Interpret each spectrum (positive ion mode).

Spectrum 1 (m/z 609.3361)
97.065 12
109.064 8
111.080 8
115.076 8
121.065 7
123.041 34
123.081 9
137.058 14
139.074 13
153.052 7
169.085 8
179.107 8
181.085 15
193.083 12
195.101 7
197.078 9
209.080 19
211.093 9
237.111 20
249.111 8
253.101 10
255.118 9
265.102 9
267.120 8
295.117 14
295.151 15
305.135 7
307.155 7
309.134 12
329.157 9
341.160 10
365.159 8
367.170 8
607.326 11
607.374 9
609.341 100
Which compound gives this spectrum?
No confident formula. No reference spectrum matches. tR 416 s.

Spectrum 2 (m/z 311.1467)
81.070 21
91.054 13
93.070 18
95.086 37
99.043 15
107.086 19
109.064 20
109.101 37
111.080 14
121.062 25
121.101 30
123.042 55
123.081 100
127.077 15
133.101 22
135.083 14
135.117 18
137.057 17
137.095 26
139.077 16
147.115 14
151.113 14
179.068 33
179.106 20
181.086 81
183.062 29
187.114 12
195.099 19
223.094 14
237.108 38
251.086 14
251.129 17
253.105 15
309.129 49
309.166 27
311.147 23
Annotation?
Fragments with one fitting formula: 135.117 C10H15+, 133.101 C10H13+, 127.077 C7H11O2+, 107.086 C8H11+, 95.086 C7H11+, 93.070 C7H9+. Candidate ion formulas, none certain: C14H24NaO6+ (95% of fragment height). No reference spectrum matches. tR 514 s.

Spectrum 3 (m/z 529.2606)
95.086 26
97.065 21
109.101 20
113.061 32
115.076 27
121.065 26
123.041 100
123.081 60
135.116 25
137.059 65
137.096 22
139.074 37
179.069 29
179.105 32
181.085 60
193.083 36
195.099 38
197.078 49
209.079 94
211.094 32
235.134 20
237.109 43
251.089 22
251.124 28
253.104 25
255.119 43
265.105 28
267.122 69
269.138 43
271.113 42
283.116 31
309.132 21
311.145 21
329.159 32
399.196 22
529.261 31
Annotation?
Fragments with one fitting formula: 109.101 C8H13+. Candidate ion formulas, none certain: C24H42NaO11+ (100% of fragment height). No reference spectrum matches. tR 524 s.

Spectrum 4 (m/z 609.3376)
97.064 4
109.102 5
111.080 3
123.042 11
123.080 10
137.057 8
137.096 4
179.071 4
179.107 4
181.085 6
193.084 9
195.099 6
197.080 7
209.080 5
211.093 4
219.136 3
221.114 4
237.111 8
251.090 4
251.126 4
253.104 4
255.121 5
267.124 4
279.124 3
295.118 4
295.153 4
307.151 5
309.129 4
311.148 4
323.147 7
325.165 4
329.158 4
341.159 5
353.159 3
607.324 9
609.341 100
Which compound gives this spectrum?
Fragments with one fitting formula: 109.102 C8H13+. Candidate ion formulas, none certain: C34H50NaO8+ (100% of fragment height). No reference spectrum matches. tR 553 s.

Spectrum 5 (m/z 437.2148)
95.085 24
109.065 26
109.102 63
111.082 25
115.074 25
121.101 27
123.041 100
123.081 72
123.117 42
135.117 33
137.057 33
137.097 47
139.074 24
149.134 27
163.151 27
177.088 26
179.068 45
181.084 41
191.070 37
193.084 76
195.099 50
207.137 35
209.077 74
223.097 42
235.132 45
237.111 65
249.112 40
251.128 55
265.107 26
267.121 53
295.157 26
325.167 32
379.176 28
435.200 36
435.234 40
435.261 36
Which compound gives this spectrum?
Fragments with one fitting formula: 149.134 C11H17+, 111.082 C7H11O+, 109.102 C8H13+. Candidate ion formulas, none certain: C21H34NaO8+ (91% of fragment height). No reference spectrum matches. tR 562 s.

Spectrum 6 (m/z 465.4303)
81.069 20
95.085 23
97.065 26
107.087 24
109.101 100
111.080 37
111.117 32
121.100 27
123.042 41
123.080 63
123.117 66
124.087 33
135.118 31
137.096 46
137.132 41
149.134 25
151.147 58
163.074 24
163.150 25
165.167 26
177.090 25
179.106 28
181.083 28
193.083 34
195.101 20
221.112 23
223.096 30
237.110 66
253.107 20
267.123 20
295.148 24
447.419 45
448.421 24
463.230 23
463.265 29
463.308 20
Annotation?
Tentative composition C30H57O3+. (p = 0.66). tR 566 s.
Fragment ions: 81.069: C6H9+; 95.085: C7H11+; 97.065: C6H9O+; 107.087: C8H11+; 109.101: C8H13+; 111.080: C7H11O+; 111.117: C8H15+; 135.118: C10H15+; 137.132: C10H17+; 149.134: C11H17+; 151.147: C11H19+; 163.150: C12H19+; 447.419: C30H55O2+

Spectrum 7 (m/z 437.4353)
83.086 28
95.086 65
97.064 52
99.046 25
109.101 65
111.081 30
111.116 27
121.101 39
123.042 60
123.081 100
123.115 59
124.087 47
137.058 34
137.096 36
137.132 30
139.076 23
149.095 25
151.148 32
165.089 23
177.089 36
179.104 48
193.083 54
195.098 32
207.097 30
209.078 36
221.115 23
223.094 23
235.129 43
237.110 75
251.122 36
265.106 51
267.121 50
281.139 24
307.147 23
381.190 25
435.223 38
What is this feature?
Fragments with one fitting formula: 151.148 C11H19+, 111.116 C8H15+, 95.086 C7H11+, 83.086 C6H11+. No confident formula. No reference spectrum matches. tR 590 s.

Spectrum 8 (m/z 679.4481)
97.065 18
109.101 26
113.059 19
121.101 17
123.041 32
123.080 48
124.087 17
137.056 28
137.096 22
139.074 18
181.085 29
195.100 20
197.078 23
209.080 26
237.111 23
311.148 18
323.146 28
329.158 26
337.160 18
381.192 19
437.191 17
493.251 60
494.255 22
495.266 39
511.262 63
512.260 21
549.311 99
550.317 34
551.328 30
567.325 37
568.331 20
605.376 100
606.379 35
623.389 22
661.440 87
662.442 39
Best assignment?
Neutral losses: H2O to 661.440, C4H8 to 623.389. Candidate ion formulas, none certain: C37H63N2O9+ (95% of fragment height). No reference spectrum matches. tR 607 s.

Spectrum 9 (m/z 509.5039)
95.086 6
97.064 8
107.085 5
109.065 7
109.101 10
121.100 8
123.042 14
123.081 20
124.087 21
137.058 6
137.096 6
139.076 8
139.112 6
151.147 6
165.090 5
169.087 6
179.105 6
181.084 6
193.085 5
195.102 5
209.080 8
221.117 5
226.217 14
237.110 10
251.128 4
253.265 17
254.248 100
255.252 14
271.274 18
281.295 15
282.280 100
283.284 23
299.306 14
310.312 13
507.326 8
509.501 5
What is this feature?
C32H65N2O2+; most likely C32H64N2O2 as [M+H]+. No structure assigned. (p = 0.88). tR 641 s.
Chance of each structure for C32H64N2O2 [M+H]+: 50% N-[2-(tetradecanoylamino)ethyl]hexadecanamide, CCCCCCCCCCCCCCCC(=O)NCCNC(=O)CCCCCCCCCCCCC; 50% none of these
Fragment ions: 95.086: C7H11+; 97.064: C6H9O+; 107.085: C8H11+; 109.065: C7H9O+; 109.101: C8H13+; 139.076: C8H11O2+; 139.112: C9H15O+; 151.147: C11H19+; 165.090: C10H13O2+; 226.217: C14H28NO+; 253.265: C16H33N2+; 254.248: C16H32NO+; 271.274: C16H35N2O+; 281.295: C18H37N2+; 282.280: C18H36NO+; 299.306: C18H39N2O+; 310.312: C20H40NO+; 509.501: C32H65N2O2+ (precursor)

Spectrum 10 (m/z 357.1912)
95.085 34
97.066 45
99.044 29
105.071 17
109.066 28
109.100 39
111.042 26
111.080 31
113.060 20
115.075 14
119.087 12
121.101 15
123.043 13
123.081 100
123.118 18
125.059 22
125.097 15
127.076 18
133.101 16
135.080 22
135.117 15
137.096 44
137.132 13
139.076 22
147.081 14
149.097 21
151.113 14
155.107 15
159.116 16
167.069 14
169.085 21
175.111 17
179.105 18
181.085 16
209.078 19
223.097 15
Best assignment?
Tentative composition C18H29O7+. This spectrum alone may not be enough to confirm it. (p = 0.67). tR 641 s.
Fragment ions: 95.085: C7H11+; 97.066: C6H9O+; 99.044: C5H7O2+; 105.071: C8H9+; 109.066: C7H9O+; 109.100: C8H13+; 111.080: C7H11O+; 113.060: C6H9O2+; 115.075: C6H11O2+; 125.059: C7H9O2+; 125.097: C8H13O+; 127.076: C7H11O2+; 133.101: C10H13+; 135.080: C9H11O+; 135.117: C10H15+; 137.132: C10H17+; 139.076: C8H11O2+; 147.081: C10H11O+; 149.097: C10H13O+; 151.113: C10H15O+; 155.107: C9H15O2+; 159.116: C12H15+; 167.069: C9H11O3+; 169.085: C9H13O3+; 175.111: C12H15O+; 223.097: C12H15O4+

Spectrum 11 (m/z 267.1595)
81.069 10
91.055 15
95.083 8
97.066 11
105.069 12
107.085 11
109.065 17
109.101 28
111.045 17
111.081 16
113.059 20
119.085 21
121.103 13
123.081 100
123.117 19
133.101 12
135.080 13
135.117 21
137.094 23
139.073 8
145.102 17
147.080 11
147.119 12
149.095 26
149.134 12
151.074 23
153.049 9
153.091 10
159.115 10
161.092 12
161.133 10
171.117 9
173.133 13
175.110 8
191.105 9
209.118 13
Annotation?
Neutral losses: C5H8O4 to 135.117. Candidate ion formulas, none certain: C15H23O4+ (91% of fragment height). Under C15H23O4+: fragment formulas: 209.118 C12H17O3+, 191.105 C12H15O2+, 175.110 C12H15O+, 173.133 C13H17+, 171.117 C13H15+, 161.133 C12H17+, 153.091 C9H13O2+, 151.074 C9H11O2+, 149.134 C11H17+, 149.095 C10H13O+, 147.080 C10H11O+, 145.102 C11H13+, 135.117 C10H15+, 135.080 C9H11O+, 133.101 C10H13+, 119.085 C9H11+, 113.059 C6H9O2+, 111.081 C7H11O+, 111.045 C6H7O2+, 109.101 C8H13+, 109.065 C7H9O+, 107.085 C8H11+, 105.069 C8H9+, 97.066 C6H9O+, 91.055 C7H7+, 81.069 C6H9+. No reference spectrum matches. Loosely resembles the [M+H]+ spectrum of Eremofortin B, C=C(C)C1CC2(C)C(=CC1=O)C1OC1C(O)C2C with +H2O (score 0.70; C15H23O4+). tR 646 s.

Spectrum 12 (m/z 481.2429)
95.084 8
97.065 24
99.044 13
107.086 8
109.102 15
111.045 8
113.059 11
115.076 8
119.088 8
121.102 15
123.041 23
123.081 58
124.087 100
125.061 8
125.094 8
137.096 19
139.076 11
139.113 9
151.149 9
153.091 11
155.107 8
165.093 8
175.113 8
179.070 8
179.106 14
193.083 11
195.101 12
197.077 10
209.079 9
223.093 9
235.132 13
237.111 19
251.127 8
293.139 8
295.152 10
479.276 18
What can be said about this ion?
Fragments with one fitting formula: 151.149 C11H19+, 125.061 C7H9O2+, 111.045 C6H7O2+, 109.102 C8H13+. No confident formula. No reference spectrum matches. tR 680 s.

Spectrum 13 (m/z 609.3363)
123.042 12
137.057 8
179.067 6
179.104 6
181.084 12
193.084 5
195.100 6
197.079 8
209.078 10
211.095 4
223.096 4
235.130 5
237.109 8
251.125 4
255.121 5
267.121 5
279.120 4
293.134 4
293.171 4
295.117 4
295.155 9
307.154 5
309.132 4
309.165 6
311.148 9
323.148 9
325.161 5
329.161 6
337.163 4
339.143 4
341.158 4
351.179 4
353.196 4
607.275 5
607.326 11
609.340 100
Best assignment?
Candidate ion formulas, none certain: C34H50NaO8+ (100% of fragment height). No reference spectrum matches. tR 787 s.

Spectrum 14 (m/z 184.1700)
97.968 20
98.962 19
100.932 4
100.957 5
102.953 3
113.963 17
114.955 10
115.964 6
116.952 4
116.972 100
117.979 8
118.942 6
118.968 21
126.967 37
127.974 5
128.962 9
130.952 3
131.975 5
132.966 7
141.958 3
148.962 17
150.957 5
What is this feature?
Tentative composition C11H22NO+. Some main peaks are unassigned, so the spectrum may be mixed. tR 800 s.

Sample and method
MS platform: maXis
Sample metadata: method: C18 RP-UHPLC, positive ESI, Bruker maXis Impact HD; run type: blank
Data set: feeding study
Repository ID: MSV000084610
